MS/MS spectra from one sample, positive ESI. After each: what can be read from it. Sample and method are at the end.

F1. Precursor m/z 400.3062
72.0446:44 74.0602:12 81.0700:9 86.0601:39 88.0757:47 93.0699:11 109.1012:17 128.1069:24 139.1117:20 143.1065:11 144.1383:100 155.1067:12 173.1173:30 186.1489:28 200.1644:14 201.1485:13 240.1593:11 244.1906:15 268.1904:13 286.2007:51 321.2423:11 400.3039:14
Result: Ion formula C22H42NO5+; adduct and structure open. A better scan would help confirm this. Retention time: 9.4 min.
Peak assignments: 400.3039 C22H42NO5+ (precursor) | 321.2423 C20H33O3+ (C2H9NO2 lost) | 286.2007 C15H28NO4+ | 268.1904 C15H26NO3+ | 244.1906 C13H26NO3+ | 240.1593 C13H22NO3+ | 201.1485 C11H21O3+ | 200.1644 C11H22NO2+ | 186.1489 C10H20NO2+ | 173.1173 C9H17O3+ | 155.1067 C9H15O2+ | 144.1383 C8H18NO+ | 143.1065 C8H15O2+ | 139.1117 C9H15O+ | 128.1069 C7H14NO+ | 109.1012 C8H13+ | 93.0699 C7H9+ | 88.0757 C4H10NO+ | 86.0601 C4H8NO+ | 81.0700 C6H9+ | 74.0602 C3H8NO+ | 72.0446 C3H6NO+

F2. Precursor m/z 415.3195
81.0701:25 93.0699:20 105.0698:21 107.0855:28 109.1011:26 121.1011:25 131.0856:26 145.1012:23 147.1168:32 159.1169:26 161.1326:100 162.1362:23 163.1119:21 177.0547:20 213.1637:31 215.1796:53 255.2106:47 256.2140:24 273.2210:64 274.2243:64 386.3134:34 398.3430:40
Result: By mass alone: 163.1119 C11H15O+, 161.1326 C12H17+, 159.1169 C12H15+, 147.1168 C11H15+, 145.1012 C11H13+, 131.0856 C10H11+, 121.1011 C9H13+, 109.1011 C8H13+, 107.0855 C8H11+, 105.0698 C8H9+, 93.0699 C7H9+, 81.0701 C6H9+. No formula scored well. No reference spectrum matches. Retention time: 9.4 min.

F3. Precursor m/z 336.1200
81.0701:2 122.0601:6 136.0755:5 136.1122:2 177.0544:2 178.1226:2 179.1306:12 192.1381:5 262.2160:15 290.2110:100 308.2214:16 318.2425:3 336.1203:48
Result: Ion formula C18H19NNaO4+; adduct and structure open. Another ion of the same compound would help confirm this. Retention time: 9.4 min.

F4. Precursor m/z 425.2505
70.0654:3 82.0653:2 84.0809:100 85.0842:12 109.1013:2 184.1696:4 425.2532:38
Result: By mass alone: 84.0809 C5H10N+. Commonly read as 84.0809 (lysine or pipecolate immonium), though other structures fit. No formula scored well. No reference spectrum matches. Retention time: 9.4 min.

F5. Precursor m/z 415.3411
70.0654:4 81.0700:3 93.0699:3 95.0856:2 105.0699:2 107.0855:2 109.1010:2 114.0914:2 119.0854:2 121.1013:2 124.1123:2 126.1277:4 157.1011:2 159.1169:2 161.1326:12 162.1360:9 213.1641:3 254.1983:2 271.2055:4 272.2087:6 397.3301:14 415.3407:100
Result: Best ion formula, uncertain: C27H44NO2+. What was isolated is the M+1 isotope of that ion. Retention time: 9.4 min.

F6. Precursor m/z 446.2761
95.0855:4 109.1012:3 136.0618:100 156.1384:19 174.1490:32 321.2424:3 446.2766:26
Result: Best ion formula, uncertain: C23H36N5O4+. Another ion of the same compound would help confirm this. Retention time: 9.4 min.
Peak assignments: 446.2766 C23H36N5O4+ (precursor) | 174.1490 C9H20NO2+ | 156.1384 C9H18NO+ | 136.0618 C5H6N5+

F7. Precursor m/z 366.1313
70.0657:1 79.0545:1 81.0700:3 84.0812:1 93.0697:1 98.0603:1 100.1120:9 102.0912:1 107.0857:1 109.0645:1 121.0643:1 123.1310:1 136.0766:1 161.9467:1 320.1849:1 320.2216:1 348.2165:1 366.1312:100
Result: By mass alone: 107.0857 C8H11+, 100.1120 C6H14N+, 98.0603 C5H8NO+, 93.0697 C7H9+, 84.0812 C5H10N+, 81.0700 C6H9+, 79.0545 C6H7+, 70.0657 C4H8N+. Candidate ion formulas, none certain: C19H21NNaO5+, score 0.13. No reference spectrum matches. Retention time: 9.4 min.

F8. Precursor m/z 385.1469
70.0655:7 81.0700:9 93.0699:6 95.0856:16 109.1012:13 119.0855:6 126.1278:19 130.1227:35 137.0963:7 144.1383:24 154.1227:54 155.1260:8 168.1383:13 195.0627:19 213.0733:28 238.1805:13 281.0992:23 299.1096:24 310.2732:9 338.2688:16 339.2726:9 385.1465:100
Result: By mass alone: 154.1227 C9H16NO+, 144.1383 C8H18NO+, 137.0963 C9H13O+, 130.1227 C7H16NO+, 126.1278 C8H16N+, 119.0855 C9H11+, 109.1012 C8H13+, 95.0856 C7H11+, 93.0699 C7H9+, 81.0700 C6H9+, 70.0655 C4H8N+. No formula scored well. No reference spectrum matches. Retention time: 9.4 min.

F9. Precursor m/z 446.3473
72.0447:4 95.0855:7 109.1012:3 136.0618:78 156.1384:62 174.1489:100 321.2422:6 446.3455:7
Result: By mass alone: 156.1384 C9H18NO+, 136.0618 C5H6N5+, 95.0855 C7H11+. Commonly read as 136.0618 (protonated adenine), though other structures fit. No formula scored well. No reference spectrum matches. Retention time: 9.5 min.

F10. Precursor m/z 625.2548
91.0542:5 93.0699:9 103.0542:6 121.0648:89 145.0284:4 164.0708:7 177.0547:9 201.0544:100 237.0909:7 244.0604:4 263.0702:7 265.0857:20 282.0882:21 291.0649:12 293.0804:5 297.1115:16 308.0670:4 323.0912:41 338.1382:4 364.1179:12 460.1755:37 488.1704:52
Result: [M+H]+ of C36H36N2O8; a weak lead is Cannabisin D, COc1cc(C2c3cc(O)c(OC)cc3C=C(C(=O)NCCc3ccc(O)cc3)C2C(=O)NCCc2ccc(O)cc2)ccc1O or something close to it. Retention time: 9.5 min.
Peak assignments: 488.1704 C28H26NO7+ | 460.1755 C27H26NO6+ | 364.1179 C21H18NO5+ | 323.0912 C19H15O5+ | 297.1115 C18H17O4+ | 293.0804 C18H13O4+ | 291.0649 C18H11O4+ | 282.0882 C17H14O4+• | 265.0857 C17H13O3+ | 263.0702 C17H11O3+ | 237.0909 C16H13O2+ | 201.0544 C12H9O3+ | 177.0547 C10H9O3+ | 164.0708 C9H10NO2+ | 145.0284 C9H5O2+ | 121.0648 C8H9O+ | 103.0542 C8H7+ | 93.0699 C7H9+ | 91.0542 C7H7+
Ranked candidates for C36H36N2O8 [M+H]+: Cannabisin D, COc1cc(C2c3cc(O)c(OC)cc3C=C(C(=O)NCCc3ccc(O)cc3)C2C(=O)NCCc2ccc(O)cc2)ccc1O: 0.32 | COc1cc(C2c3cc(O)c(OC)cc3C(=CC(=O)NCCc3ccc(O)cc3)C2C(=O)NCCc2ccc(O)cc2)ccc1O: 0.08 | Grossamide or its isomer, COc1cc(C2Oc3c(OC)cc(C=CC(=O)NCCc4ccc(O)cc4)cc3C2C(=O)NCCc2ccc(O)cc2)ccc1O: 0.06 | Heliotropamide, COc1cc(C=C2C(=O)N(CCc3ccc(O)cc3)C(c3ccc(O)c(OC)c3)C2C(=O)NCCc2ccc(O)cc2)ccc1O: 0.03 | COc1cc(C=C(C(=O)NCCc2ccc(O)cc2)C(=Cc2ccc(O)c(OC)c2)C(=O)NCCc2ccc(O)cc2)ccc1O: 0.03 | other: 0.48

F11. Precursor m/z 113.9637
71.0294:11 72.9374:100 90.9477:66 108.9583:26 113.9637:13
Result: Probably not a sample metabolite as such: iron adduct ion, FeC2H4NO+. Retention time: 9.5 min.

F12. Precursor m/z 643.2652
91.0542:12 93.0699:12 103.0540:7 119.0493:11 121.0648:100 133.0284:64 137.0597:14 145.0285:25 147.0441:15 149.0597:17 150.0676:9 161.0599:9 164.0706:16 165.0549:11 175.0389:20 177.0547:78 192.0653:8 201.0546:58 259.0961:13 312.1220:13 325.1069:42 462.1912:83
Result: Tentatively Cannabisin E, COc1cc(C(O)C(Oc2ccc(C=CC(=O)NCCc3ccc(O)cc3)cc2OC)C(=O)NCCc2ccc(O)cc2)ccc1O (C36H38N2O9, [M+H]+). Retention time: 9.5 min.
Peak assignments: 462.1912 C27H28NO6+ | 325.1069 C19H17O5+ | 312.1220 C18H18NO4+ | 259.0961 C15H15O4+ | 201.0546 C12H9O3+ | 192.0653 C10H10NO3+ | 177.0547 C10H9O3+ | 175.0389 C10H7O3+ | 165.0549 C9H9O3+ | 164.0706 C9H10NO2+ | 161.0599 C10H9O2+ | 149.0597 C9H9O2+ | 147.0441 C9H7O2+ | 145.0285 C9H5O2+ | 137.0597 C8H9O2+ | 133.0284 C8H5O2+ | 121.0648 C8H9O+ | 119.0493 C8H7O+ | 103.0540 C8H7+ | 93.0699 C7H9+ | 91.0542 C7H7+
Ranked candidates for C36H38N2O9 [M+H]+: Cannabisin E, COc1cc(C(O)C(Oc2ccc(C=CC(=O)NCCc3ccc(O)cc3)cc2OC)C(=O)NCCc2ccc(O)cc2)ccc1O: 0.59 | COc1cc(C=CC(=O)NCCc2ccc(O)cc2)cc(OC(C(=O)NCCc2ccc(O)cc2)C(O)c2ccc(O)c(OC)c2)c1: 0.11 | other: 0.30

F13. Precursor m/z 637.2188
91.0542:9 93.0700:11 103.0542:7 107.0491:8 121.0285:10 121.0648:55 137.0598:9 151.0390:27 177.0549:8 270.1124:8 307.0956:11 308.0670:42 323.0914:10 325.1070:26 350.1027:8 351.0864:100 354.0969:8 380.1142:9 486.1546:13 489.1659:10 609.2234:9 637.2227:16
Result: Best ion formula, uncertain: C36H33N2O9+. Retention time: 9.5 min.
Peak assignments: 637.2227 C36H33N2O9+ (precursor) | 609.2234 C35H33N2O8+ (CO lost) | 489.1659 C27H25N2O7+ | 486.1546 C28H24NO7+ | 380.1142 C21H18NO6+ | 354.0969 C19H16NO6+ | 351.0864 C20H15O6+ | 350.1027 C20H16NO5+ | 325.1070 C19H17O5+ | 323.0914 C19H15O5+ | 308.0670 C18H12O5+• | 307.0956 C19H15O4+ | 270.1124 C16H16NO3+ | 177.0549 C10H9O3+ | 151.0390 C8H7O3+ | 137.0598 C8H9O2+ | 121.0648 C8H9O+ | 121.0285 C7H5O2+ | 107.0491 C7H7O+ | 103.0542 C8H7+ | 93.0700 C7H9+ | 91.0542 C7H7+

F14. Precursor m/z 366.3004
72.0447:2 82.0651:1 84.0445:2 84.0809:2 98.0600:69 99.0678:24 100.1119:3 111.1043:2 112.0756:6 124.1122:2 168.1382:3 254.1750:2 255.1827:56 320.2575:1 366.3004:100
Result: Best ion formula, uncertain: C22H40NO3+. Retention time: 9.6 min.
Peak assignments: 366.3004 C22H40NO3+ (precursor) | 112.0756 C6H10NO+ | 98.0600 C5H8NO+

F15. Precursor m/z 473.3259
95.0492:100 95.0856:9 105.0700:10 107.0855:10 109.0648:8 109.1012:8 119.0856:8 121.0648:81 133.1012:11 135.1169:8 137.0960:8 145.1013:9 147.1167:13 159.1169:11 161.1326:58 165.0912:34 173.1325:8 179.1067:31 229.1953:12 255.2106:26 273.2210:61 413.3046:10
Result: Likely formula C29H44O5 ([M+H]+, ion C29H45O5+). Retention time: 9.6 min.
Peak assignments: 413.3046 C27H41O3+ (C2H4O2 lost) | 273.2210 C19H29O+ | 255.2106 C19H27+ | 229.1953 C17H25+ | 179.1067 C11H15O2+ | 173.1325 C13H17+ | 165.0912 C10H13O2+ | 161.1326 C12H17+ | 159.1169 C12H15+ | 147.1167 C11H15+ | 145.1013 C11H13+ | 137.0960 C9H13O+ | 135.1169 C10H15+ | 133.1012 C10H13+ | 121.0648 C8H9O+ | 119.0856 C9H11+ | 109.1012 C8H13+ | 109.0648 C7H9O+ | 107.0855 C8H11+ | 105.0700 C8H9+ | 95.0856 C7H11+ | 95.0492 C6H7O+
Ranked candidates for C29H44O5 [M+H]+: CC(=O)OC1CCC2(C)C(CCC3C2CCC2(C)C3CC3OC4(OCC(C)CC4=O)C(C)C32)C1: 0.06 | CC(=O)OC1CCC2(C)C(CCC3C2CCC2(C)C3CC3OC4(CC(C)CO4)C(=O)C(C)C32)C1: 0.03 | C=C1COC2(OC3CC4C5CCC6CC(O)CCC6(C)C5CCC4(C)C3C2C)C(OC(C)=O)C1 (in silico): 0.03 | other: 0.88

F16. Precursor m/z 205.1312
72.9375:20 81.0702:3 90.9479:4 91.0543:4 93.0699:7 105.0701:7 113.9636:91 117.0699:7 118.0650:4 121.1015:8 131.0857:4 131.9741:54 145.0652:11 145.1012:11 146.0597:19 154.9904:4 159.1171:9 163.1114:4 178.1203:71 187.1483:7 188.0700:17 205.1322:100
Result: Best ion formula, uncertain: C10H18N2NaO+. Much of the strong signal is not assigned to this ion. Retention time: 9.6 min.

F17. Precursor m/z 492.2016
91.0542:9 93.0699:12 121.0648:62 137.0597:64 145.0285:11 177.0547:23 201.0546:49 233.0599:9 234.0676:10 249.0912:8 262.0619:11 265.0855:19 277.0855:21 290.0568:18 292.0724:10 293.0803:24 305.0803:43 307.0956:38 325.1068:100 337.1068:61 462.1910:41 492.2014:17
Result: Tentatively COc1cc(C2Oc3c(OC)cc(C=CC(=O)NCCc4ccc(O)cc4)cc3C2CO)ccc1O (C28H29NO7, [M+H]+). Retention time: 9.6 min.
Peak assignments: 492.2014 C28H30NO7+ (precursor) | 462.1910 C27H28NO6+ (CH2O lost) | 337.1068 C20H17O5+ | 325.1068 C19H17O5+ | 307.0956 C19H15O4+ | 305.0803 C19H13O4+ | 293.0803 C18H13O4+ | 290.0568 C18H10O4+• | 277.0855 C18H13O3+ | 265.0855 C17H13O3+ | 262.0619 C17H10O3+• | 249.0912 C17H13O2+ | 234.0676 C16H10O2+• | 233.0599 C16H9O2+ | 201.0546 C12H9O3+ | 177.0547 C10H9O3+ | 145.0285 C9H5O2+ | 137.0597 C8H9O2+ | 121.0648 C8H9O+ | 93.0699 C7H9+ | 91.0542 C7H7+
Ranked candidates for C28H29NO7 [M+H]+: COc1cc(C2Oc3c(OC)cc(C=CC(=O)NCCc4ccc(O)cc4)cc3C2CO)ccc1O: 0.53 | other: 0.47

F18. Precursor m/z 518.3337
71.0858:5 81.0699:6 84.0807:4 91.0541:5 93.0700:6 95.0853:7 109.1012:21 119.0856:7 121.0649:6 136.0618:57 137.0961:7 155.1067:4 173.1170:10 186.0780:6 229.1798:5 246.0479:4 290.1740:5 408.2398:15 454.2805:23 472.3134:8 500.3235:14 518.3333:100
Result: Losses from the precursor: H2O to 500.3235. Candidate ion formulas, none certain: C27H44N5O5+, score 0.52. If right, neutral C27H43N5O5, [M+H]+. Assuming C27H44N5O5+: peaks explained: 500.3235 C27H42N5O4+, 454.2805 C25H36N5O3+, 229.1798 C13H25O3+, 186.0780 C9H8N5+, 173.1170 C9H17O3+, 155.1067 C9H15O2+, 137.0961 C9H13O+, 136.0618 C5H6N5+, 121.0649 C8H9O+, 119.0856 C9H11+, 109.1012 C8H13+, 95.0853 C7H11+, 93.0700 C7H9+, 91.0541 C7H7+, 84.0807 C5H10N+, 81.0699 C6H9+, 71.0858 C5H11+. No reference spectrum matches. Retention time: 9.6 min.

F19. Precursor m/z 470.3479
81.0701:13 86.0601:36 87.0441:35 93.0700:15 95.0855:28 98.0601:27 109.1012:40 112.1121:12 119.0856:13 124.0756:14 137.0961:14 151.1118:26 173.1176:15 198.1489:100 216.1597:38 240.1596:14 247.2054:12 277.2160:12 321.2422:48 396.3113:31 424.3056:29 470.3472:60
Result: Best ion formula, uncertain: C26H48NO6+. Another ion of the same compound would help confirm this. Retention time: 9.6 min.
Peak assignments: 470.3472 C26H48NO6+ (precursor) | 424.3056 C24H42NO5+ (C2H6O lost) | 396.3113 C23H42NO4+ (C3H6O2 lost) | 321.2422 C20H33O3+ | 277.2160 C18H29O2+ | 247.2054 C17H27O+ | 240.1596 C13H22NO3+ | 216.1597 C11H22NO3+ | 198.1489 C11H20NO2+ | 173.1176 C9H17O3+ | 151.1118 C10H15O+ | 137.0961 C9H13O+ | 124.0756 C7H10NO+ | 119.0856 C9H11+ | 112.1121 C7H14N+ | 109.1012 C8H13+ | 98.0601 C5H8NO+ | 95.0855 C7H11+ | 93.0700 C7H9+ | 87.0441 C4H7O2+ | 86.0601 C4H8NO+ | 81.0701 C6H9+

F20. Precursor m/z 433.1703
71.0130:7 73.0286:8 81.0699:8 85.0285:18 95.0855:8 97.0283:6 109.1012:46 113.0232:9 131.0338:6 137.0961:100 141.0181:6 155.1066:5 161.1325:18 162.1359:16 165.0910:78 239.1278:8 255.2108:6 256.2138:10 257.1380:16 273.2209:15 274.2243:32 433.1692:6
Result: Best ion formula, uncertain: C19H29O11+. Retention time: 9.7 min.
Peak assignments: 433.1692 C19H29O11+ (precursor) | 257.1380 C13H21O5+ | 239.1278 C13H19O4+ | 165.0910 C10H13O2+ | 161.1325 C12H17+ | 155.1066 C9H15O2+ | 141.0181 C6H5O4+ | 137.0961 C9H13O+ | 131.0338 C5H7O4+ | 113.0232 C5H5O3+ | 109.1012 C8H13+ | 97.0283 C5H5O2+ | 95.0855 C7H11+ | 85.0285 C4H5O2+ | 81.0699 C6H9+ | 73.0286 C3H5O2+ | 71.0130 C3H3O2+

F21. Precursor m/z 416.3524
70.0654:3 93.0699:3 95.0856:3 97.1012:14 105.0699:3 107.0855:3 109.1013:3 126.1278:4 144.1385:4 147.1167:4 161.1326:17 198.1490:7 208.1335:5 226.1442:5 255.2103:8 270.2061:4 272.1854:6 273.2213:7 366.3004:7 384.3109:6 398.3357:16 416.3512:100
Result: [M+H]+ of C27H45NO2, probably Tomatidine, CC1CCC2(NC1)OC1CC3C4CCC5CC(O)CCC5(C)C4CCC3(C)C1C2C. Class: Steroids and steroid derivatives. Retention time: 9.7 min.
Peak assignments: 416.3512 C27H46NO2+ (precursor) | 273.2213 C19H29O+ | 255.2103 C19H27+ | 208.1335 C12H18NO2+ | 198.1490 C11H20NO2+ | 161.1326 C12H17+ | 147.1167 C11H15+ | 144.1385 C8H18NO+ | 126.1278 C8H16N+ | 109.1013 C8H13+ | 107.0855 C8H11+ | 105.0699 C8H9+ | 97.1012 C7H13+ | 95.0856 C7H11+ | 93.0699 C7H9+ | 70.0654 C4H8N+
Ranked candidates for C27H45NO2 [M+H]+: Tomatidine, CC1CCC2(NC1)OC1CC3C4CCC5CC(O)CCC5(C)C4CCC3(C)C1C2C: 0.77 | other: 0.23

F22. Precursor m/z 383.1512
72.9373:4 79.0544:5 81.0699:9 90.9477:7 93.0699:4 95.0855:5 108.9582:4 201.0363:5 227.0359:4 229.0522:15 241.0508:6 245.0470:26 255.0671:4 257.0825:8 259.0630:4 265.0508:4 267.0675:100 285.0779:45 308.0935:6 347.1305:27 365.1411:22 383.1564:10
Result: Losses from the precursor: H2O to 365.1411, 2 H2O to 347.1305. By mass alone: 81.0699 C6H9+. Candidate ion formulas, none certain: C23H19N4O2+, score 0.12. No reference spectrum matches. Retention time: 9.7 min.

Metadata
Species: Solanum lycopersicum
Mass spectrometer: Q Exactive
Method: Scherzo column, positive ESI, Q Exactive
Extract: methanol-water (1:1)
Material: Roots
Data set: Tomato Endophyte Positive Mode
Accession: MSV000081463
